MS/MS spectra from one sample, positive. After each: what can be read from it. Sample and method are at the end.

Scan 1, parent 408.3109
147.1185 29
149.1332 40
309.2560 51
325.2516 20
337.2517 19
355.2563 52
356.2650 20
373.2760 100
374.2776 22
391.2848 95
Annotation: Best ion formula, uncertain: C24H42NO4+. A better scan would help confirm this. RT 5.1 min.

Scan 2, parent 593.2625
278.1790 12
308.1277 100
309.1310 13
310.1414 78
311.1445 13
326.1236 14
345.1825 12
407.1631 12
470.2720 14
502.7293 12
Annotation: Composition C34H38N2NaO6+; not identified further. A better scan would help confirm this. Confidence 0.92. RT 5.0 min.
Peaks: 308.1277 C19H18NO3+

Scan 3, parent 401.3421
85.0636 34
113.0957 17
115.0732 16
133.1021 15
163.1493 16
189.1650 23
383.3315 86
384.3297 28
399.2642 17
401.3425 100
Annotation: Composition C27H45O2+; not identified further. RT 5.3 min.

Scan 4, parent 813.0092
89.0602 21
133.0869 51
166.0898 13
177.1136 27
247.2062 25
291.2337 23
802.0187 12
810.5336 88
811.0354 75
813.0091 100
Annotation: Low-mass fragments fit 89.0602 C4H9O2+. No confident formula. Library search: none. RT 6.2 min.

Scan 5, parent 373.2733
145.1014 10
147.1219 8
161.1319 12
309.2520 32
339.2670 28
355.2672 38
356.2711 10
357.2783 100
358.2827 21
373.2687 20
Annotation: Composition C24H37O3+; not identified further. RT 5.0 min.

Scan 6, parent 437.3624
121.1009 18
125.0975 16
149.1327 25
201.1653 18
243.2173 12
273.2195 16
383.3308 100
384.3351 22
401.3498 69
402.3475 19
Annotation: Composition C27H49O4+; not identified further. RT 5.3 min.

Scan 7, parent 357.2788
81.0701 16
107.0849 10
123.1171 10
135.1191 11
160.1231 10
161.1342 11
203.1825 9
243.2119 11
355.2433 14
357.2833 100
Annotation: Low-mass fragments fit 123.1171 C9H15+, 107.0849 C8H11+, 81.0701 C6H9+. No confident formula. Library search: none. RT 5.0 min.

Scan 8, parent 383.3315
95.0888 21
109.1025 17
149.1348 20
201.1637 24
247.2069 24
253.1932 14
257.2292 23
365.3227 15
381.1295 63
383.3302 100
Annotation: Best ion formula, uncertain: C27H43O+. RT 5.4 min.

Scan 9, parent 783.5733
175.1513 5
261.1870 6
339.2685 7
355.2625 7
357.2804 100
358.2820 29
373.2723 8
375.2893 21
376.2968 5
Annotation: Tentatively CC(CCC(=O)O)C1CCC2C3C(O)CC4CC(OC(=O)CCC(C)C5CCC6C7C(O)CC8CC(O)CCC8(C)C7CC(O)C56C)CCC4(C)C3CCC12C or a related isomer (C48H78O8, [M+H]+). Class: Steroids and steroid derivatives. A better scan would help confirm this. Confidence 0.52. RT 5.4 min.
Ranked candidates for C48H78O8 [M+H]+: CC(CCC(=O)O)C1CCC2C3C(O)CC4CC(OC(=O)CCC(C)C5CCC6C7C(O)CC8CC(O)CCC8(C)C7CC(O)C56C)CCC4(C)C3CCC12C: 0.28; CC(CCC(=O)OC1CCC2(C)C(C1)CC(O)C1C2CC(O)C2(C)C(C(C)CCC(=O)O)CCC12)C1CCC2C3CCC4CC(O)CCC4(C)C3CC(O)C12C: 0.15; CC(CCC(=O)OC(=O)CCC(C)C1CCC2C3C(O)CC4CC(O)CCC4(C)C3CC(O)C12C)C1CCC2C3C(O)CC4CC(O)CCC4(C)C3CCC12C: 0.11; CC(CCC(=O)OC1CCC2(C)C(C1)CC(O)C1C2CC(O)C2(C)C(C(C)CCC(=O)O)CCC12)C1CCC2C3C(O)CC4CC(O)CCC4(C)C3CCC12C: 0.10; something else: 0.36
Peaks: 339.2685 C24H35O+; 355.2625 C24H35O2+; 357.2804 C24H37O2+; 373.2723 C24H37O3+; 375.2893 C24H39O3+

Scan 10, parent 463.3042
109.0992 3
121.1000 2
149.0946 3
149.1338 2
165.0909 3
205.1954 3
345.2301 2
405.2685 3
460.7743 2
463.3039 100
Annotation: Best ion formula, uncertain: C25H44NaO6+. Another ion of the same compound would help confirm this. RT 6.4 min.

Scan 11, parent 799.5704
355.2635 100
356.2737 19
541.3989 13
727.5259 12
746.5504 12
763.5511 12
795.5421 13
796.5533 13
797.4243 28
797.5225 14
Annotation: Best ion formula, uncertain: C48H79O9+. RT 6.7 min.

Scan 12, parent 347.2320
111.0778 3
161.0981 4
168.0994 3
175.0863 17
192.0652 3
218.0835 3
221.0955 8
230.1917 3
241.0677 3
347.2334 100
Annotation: Best ion formula, uncertain: C20H31N2O3+. A better scan would help confirm this. RT 4.7 min.

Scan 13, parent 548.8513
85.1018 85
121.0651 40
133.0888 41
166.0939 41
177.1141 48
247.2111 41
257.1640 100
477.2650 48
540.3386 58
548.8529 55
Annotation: Low-mass fragments fit 121.0651 C8H9O+, 85.1018 C6H13+. No confident formula. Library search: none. RT 6.3 min.

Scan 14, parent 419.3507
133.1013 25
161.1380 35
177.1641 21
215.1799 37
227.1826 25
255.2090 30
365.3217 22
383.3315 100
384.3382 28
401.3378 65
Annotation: Composition C27H47O3+; not identified further. RT 5.3 min.

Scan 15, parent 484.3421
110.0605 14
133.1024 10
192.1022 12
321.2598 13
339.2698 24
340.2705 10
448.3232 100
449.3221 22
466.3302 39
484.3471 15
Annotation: Composition C30H46NO4+; not identified further. A better scan would help confirm this. RT 6.0 min.

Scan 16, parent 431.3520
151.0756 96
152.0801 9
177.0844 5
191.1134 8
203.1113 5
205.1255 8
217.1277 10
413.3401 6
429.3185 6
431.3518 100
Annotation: Best ion formula, uncertain: C28H47O3+. Confidence 0.85. RT 6.8 min.
Peaks: 151.0756 C9H11O2+; 413.3401 C28H45O2+; 431.3518 C28H47O3+ precursor

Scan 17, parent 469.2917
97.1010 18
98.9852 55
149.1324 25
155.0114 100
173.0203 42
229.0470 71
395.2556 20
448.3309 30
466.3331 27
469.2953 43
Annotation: Best ion formula, uncertain: C22H46O8P+. RT 5.7 min.

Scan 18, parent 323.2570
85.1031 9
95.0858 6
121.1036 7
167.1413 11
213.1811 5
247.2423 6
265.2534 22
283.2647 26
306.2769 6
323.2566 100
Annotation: Best ion formula, uncertain: C20H35O3+. RT 6.5 min.

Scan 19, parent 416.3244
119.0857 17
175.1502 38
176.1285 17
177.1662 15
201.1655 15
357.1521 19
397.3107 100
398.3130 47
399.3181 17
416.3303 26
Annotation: Low-mass fragments fit 119.0857 C9H11+. No confident formula. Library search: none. RT 5.5 min.

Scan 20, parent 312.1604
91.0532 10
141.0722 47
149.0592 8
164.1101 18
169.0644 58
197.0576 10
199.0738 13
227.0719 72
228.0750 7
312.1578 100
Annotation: Best ion formula, uncertain: C19H22NO3+. RT 5.4 min.

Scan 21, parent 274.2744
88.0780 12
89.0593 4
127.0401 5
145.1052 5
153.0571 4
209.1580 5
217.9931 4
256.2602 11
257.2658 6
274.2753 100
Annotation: Composition C16H36NO2+; not identified further. RT 4.8 min.

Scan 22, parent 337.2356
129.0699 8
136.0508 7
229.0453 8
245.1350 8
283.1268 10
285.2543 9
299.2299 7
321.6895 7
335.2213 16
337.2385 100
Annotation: Best ion formula, uncertain: C20H33O4+. A better scan would help confirm this. RT 5.0 min.

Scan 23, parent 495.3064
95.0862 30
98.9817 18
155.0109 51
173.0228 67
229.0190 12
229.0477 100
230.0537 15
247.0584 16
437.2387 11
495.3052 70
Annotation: Best ion formula, uncertain: C24H48O8P+. Confidence 0.57. RT 6.1 min.
Peaks: 95.0862 C7H11+; 155.0109 C3H8O5P+; 495.3052 C24H48O8P+ precursor

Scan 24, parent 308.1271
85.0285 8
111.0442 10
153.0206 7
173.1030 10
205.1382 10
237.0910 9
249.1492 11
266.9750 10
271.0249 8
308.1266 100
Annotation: Composition C17H19NNaO3+; not identified further. Another ion of the same compound would help confirm this. RT 4.9 min.

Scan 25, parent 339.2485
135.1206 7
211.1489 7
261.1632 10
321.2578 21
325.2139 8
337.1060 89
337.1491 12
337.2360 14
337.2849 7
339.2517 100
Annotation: Best ion formula, uncertain: C18H36NaO4+. A better scan would help confirm this. RT 5.4 min.

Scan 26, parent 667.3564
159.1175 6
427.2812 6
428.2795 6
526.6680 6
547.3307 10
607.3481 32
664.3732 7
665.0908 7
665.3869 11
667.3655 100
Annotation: Low-mass fragments fit 159.1175 C12H15+. No confident formula. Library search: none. RT 6.7 min.

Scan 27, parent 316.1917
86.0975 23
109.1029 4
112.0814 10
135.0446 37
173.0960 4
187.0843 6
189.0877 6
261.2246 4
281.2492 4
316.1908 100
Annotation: Best ion formula, uncertain: C19H26NO3+. RT 5.5 min.

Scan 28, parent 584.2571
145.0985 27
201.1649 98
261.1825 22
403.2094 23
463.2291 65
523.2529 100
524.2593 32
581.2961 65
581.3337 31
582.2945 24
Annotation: No confident formula. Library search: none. RT 5.6 min.

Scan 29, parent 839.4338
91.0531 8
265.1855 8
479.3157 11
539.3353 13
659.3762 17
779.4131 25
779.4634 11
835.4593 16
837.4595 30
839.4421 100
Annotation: Best ion formula, uncertain: C41H68NaO16+. A better scan would help confirm this. RT 6.7 min.

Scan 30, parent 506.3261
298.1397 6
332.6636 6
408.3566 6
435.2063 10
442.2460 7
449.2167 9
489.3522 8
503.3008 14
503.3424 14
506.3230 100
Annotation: Composition C30H45NNaO4+; not identified further. Another ion of the same compound would help confirm this. RT 6.0 min.

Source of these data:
Organism or sample type: Homo sapiens
Mass spectrometer: maXis
Study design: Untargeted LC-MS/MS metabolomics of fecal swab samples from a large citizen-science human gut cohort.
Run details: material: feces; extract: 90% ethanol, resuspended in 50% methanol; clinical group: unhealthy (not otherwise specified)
Data set: AmericanGut3K dataset
Keywords: Fecal
